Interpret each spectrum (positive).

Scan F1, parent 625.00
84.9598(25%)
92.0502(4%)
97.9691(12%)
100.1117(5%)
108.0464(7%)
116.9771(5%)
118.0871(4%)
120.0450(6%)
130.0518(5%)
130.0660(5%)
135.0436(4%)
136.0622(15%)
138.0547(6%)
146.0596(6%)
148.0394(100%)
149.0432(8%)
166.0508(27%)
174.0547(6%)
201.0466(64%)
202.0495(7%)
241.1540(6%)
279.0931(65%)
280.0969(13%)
Likely inorganic or metal-containing ion. This scan alone may not settle the call. Confidence 0.78. tR 1.3 min.

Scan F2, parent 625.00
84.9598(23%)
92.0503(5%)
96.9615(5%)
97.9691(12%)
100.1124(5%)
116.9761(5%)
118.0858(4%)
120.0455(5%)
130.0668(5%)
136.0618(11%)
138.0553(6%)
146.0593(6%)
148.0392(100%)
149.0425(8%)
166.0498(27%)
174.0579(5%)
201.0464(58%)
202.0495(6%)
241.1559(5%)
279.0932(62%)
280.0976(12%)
Likely inorganic or metal-containing ion. This scan alone may not settle the call. Confidence 0.78. tR 1.3 min.

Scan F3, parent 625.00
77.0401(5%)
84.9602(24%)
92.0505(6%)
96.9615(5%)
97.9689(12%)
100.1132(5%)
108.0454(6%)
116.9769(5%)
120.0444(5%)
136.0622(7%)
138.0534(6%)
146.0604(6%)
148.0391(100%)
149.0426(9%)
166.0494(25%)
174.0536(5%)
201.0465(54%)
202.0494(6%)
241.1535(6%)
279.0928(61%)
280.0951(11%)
Likely inorganic or metal-containing ion. This scan alone may not settle the call. Confidence 0.78. tR 1.3 min.

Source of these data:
Source given for the study: cover crops
Method: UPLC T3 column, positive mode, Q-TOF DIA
Material: root exudate
Setting: hydroponic
Project: CoverCrop RootExudates LCMS/MS DIA
Tags: cover crops, root exudates
Repository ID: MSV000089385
